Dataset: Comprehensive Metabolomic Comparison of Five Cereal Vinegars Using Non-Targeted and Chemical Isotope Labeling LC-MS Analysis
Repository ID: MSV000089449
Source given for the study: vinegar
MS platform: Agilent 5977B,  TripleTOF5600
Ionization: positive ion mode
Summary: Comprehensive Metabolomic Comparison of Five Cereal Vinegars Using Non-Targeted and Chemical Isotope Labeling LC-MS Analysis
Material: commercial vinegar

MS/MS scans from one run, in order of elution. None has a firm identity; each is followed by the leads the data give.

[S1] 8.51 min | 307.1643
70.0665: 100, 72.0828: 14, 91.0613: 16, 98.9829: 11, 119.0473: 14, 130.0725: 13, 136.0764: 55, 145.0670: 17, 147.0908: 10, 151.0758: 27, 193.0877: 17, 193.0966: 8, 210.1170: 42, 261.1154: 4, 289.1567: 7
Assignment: Ion formula probably C16H23N2O4+. Confidence 0.68.
Annotated peaks: 70.0665 = C4H8N+; 136.0764 = C8H10NO+; 151.0758 = C9H11O2+; 193.0877 = C11H13O3+; 193.0966 = C10H13N2O2+; 210.1170 = C14H14N2+•; 289.1567 = C16H21N2O3+ (loss of H2O)

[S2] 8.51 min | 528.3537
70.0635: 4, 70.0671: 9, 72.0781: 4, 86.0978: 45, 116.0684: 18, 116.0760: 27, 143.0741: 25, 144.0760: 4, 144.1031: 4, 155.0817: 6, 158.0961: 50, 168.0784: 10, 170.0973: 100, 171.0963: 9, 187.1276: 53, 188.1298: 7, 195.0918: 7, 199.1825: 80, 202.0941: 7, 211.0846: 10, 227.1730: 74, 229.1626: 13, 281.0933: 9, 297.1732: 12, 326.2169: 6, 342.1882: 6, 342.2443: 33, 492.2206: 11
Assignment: Small ions: 170.0973 C12H12N+, 86.0978 C5H12N+. Possible markers: 86.0978 (leucine or isoleucine immonium). No confident formula. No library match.

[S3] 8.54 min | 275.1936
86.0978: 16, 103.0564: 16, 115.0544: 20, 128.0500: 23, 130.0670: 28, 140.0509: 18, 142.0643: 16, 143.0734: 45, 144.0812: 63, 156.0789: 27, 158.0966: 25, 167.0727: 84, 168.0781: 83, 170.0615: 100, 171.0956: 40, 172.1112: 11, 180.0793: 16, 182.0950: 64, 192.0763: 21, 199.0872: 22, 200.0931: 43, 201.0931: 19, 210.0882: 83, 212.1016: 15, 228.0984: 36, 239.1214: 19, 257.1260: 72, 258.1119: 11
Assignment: No confident formula. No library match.

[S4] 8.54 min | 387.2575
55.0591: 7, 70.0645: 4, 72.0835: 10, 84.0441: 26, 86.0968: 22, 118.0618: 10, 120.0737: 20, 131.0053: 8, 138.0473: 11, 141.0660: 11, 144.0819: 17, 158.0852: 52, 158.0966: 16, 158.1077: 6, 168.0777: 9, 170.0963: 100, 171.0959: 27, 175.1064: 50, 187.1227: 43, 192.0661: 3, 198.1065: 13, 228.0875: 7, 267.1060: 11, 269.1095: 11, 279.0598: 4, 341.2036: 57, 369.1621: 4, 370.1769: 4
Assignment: Small ions: 158.0966 C11H12N+, 144.0819 C10H10N+, 141.0660 C6H9N2O2+, 86.0968 C5H12N+, 84.0441 C4H6NO+. Possible markers: 86.0968 (leucine or isoleucine immonium), 84.0441 (glutamate or glutamine fragment). No confident formula. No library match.

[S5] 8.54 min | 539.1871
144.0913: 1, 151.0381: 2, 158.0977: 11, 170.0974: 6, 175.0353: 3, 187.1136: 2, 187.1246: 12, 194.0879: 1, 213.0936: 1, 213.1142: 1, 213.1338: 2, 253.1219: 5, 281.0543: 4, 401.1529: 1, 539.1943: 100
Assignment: Small ions: 170.0974 C12H12N+, 158.0977 C11H12N+. No confident formula. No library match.

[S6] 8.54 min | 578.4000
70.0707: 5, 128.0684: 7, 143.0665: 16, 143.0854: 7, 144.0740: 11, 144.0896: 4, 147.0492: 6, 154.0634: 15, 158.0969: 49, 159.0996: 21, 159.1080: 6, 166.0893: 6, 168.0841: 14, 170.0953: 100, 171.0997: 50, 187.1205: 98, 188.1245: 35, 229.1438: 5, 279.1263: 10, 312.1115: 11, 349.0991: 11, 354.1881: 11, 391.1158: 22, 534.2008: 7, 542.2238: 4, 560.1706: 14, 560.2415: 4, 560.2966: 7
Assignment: Small ions: 158.0969 C11H12N+, 143.0854 C11H11+. No confident formula. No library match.

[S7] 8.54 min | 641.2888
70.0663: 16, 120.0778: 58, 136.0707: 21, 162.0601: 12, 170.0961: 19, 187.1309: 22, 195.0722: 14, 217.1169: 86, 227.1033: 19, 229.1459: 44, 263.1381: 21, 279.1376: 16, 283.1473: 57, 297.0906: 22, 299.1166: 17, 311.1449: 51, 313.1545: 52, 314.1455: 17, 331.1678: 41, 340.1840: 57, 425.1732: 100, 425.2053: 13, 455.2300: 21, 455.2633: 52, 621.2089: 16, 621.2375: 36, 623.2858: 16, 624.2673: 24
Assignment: Precursor loses NH3 to 624.2673. Small ions: 70.0663 C4H8N+. Possible markers: 70.0663 (proline immonium). No confident formula. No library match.

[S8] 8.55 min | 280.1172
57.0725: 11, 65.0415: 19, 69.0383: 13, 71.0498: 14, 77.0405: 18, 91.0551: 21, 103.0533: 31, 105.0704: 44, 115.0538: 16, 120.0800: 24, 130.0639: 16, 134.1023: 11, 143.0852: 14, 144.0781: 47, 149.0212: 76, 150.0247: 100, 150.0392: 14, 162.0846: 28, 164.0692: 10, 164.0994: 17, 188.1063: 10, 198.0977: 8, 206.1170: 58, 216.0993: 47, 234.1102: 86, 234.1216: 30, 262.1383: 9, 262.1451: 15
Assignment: Precursor loses C2H2O3 to 206.1170. Small ions: 105.0704 C8H9+, 91.0551 C7H7+, 71.0498 C4H7O+. Possible markers: 91.0551 (benzyl or tropylium). No confident formula. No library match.
